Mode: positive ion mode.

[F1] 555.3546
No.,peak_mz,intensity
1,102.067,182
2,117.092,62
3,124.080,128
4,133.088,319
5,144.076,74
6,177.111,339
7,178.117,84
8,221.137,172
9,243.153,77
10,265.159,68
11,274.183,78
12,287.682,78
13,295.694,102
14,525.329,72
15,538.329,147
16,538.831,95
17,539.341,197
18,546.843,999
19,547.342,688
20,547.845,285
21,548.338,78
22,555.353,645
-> Losses from the precursor: NH3 to 538.329. Low-mass fragments fit 144.076 C5H10N3O2+. Retention 4.4 min.

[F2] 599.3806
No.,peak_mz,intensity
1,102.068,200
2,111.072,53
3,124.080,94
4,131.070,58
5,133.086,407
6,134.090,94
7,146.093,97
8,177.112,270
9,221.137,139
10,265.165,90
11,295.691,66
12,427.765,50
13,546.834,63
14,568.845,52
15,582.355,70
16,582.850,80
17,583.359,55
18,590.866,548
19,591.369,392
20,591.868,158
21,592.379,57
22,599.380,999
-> Losses from the precursor: NH3 to 582.355. Retention 4.5 min.

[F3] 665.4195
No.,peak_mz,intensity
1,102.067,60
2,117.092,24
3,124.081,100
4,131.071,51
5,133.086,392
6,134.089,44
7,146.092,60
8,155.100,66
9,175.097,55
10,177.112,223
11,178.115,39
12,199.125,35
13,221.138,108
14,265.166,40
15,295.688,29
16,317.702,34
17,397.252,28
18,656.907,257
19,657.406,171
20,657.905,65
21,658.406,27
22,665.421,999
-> Low-mass fragments fit 146.092 C5H12N3O2+, 117.092 C6H13O2+. Retention 4.7 min.

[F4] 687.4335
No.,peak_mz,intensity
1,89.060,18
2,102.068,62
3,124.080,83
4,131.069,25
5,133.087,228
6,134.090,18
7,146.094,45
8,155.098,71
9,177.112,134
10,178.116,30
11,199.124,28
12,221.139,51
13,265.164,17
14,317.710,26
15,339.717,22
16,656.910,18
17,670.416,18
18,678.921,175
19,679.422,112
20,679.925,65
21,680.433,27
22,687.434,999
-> Low-mass fragments fit 133.087 C6H13O3+, 89.060 C4H9O2+. Often a marker: 133.087 (polyethylene glycol unit); isomers are possible. Retention 4.7 min.

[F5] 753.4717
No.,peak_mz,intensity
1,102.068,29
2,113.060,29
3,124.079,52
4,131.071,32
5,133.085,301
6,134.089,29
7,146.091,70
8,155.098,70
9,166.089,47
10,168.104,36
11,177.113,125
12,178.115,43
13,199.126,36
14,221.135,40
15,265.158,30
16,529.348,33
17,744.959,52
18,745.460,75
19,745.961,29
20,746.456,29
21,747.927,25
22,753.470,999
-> Low-mass fragments fit 131.071 C6H11O3+, 113.060 C6H9O2+. Retention 4.8 min.

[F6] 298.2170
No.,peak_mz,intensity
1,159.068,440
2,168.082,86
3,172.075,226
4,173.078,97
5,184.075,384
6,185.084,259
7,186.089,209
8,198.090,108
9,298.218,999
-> Formula candidates: C20H28NO+ (score 0.82, explains 58%). The first would be C20H27NO as [M+H]+. Retention 7.9 min.

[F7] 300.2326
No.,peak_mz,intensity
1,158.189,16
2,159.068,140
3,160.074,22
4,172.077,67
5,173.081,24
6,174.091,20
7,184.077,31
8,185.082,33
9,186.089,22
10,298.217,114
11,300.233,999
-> Tentatively 2-Undecyl-4(1H)-quinolinone, CCCCCCCCCCCc1cc(=O)c2ccccc2[nH]1 or a related isomer (C20H29NO, [M+H]+). Retention 7.9 min.

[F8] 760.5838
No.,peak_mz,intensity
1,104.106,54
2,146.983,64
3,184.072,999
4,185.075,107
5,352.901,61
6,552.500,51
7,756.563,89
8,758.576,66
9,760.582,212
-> Composition C42H83NO8P+; not identified further. Class: Glycerophospholipids. This scan alone may not settle the call. (p = 0.97). Retention 10.5 min.
Peak assignments: 552.500 C34H66NO4+

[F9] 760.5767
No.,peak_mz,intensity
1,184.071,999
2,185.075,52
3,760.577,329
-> Ion formula probably C42H81NO8P+. What was isolated is the M+2 isotope of that ion. Retention 11.0 min.

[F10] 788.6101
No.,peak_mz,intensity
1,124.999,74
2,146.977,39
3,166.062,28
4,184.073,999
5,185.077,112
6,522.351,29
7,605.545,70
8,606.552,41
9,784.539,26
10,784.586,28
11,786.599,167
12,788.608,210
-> Ion formula probably C44H85NO8P+. What was isolated is the M+2 isotope of that ion. (p = 0.76). Retention 11.3 min.

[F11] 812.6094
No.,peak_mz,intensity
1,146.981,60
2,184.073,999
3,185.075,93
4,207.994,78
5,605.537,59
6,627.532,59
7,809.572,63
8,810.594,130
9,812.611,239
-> Probably PC 38:4, C46H84NO8P, as [M+H]+. What was isolated is the M+2 isotope of that ion. (p = 0.76). Retention 11.3 min.

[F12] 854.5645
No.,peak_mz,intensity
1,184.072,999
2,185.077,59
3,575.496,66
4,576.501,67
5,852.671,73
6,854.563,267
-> Ion formula probably C48H82NNaO8P+. Another ion of the same compound would help confirm this. (p = 0.73). Retention 12.1 min.
Peak assignments: 854.563 C48H82NNaO8P+ (precursor); 576.501 C36H66NO4+

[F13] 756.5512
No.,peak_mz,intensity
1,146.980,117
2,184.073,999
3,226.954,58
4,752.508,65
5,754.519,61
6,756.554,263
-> A weak lead: PC 34:3, C42H78NO8P, [M+H]+. (p = 0.53). Retention 14.2 min.

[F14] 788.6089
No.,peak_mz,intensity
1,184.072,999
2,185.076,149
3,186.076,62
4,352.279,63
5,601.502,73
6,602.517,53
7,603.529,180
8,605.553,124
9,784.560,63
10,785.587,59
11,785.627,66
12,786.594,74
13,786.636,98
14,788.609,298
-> Ion formula probably C44H85NO8P+. What was isolated is the M+2 isotope of that ion. (p = 0.59). Retention 15.7 min.

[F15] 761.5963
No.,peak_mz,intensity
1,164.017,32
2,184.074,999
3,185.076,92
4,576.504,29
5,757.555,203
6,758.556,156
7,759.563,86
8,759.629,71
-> Probably PC 34:1, C42H82NO8P, as [M+H]+. What was isolated is the M+1 isotope of that ion. (p = 0.72). Retention 15.9 min.

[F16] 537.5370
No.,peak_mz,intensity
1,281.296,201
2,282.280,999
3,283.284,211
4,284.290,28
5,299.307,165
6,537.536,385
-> Tentatively N-[2-(hexadecanoylamino)ethyl]hexadecanamide, CCCCCCCCCCCCCCCC(=O)NCCNC(=O)CCCCCCCCCCCCCCC or a related isomer (C34H68N2O2, [M+H]+). Class: Fatty Acyls. (p = 0.68). Retention 16.9 min.
Structure candidates for C34H68N2O2 [M+H]+, most likely first: N-[2-(hexadecanoylamino)ethyl]hexadecanamide, CCCCCCCCCCCCCCCC(=O)NCCNC(=O)CCCCCCCCCCCCCCC: 68%; other: 32%
Peak assignments: 537.536 C34H69N2O2+ (precursor); 299.307 C18H39N2O+; 282.280 C18H36NO+; 281.296 C18H37N2+

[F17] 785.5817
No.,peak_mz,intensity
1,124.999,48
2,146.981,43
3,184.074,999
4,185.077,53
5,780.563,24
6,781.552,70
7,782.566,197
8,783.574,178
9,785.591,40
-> Ion formula probably C41H83N2NaO8P+. Another ion of the same compound would help confirm this. (p = 0.60). Retention 17.1 min.

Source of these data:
Organism: Homo sapiens
MS platform: maXis
Sample: clinical group: cystic fibrosis; material: lung tissue; extract: ethyl acetate:methanol:water 2:2:1
Title: Cystic Fibrosis Human lung tissue
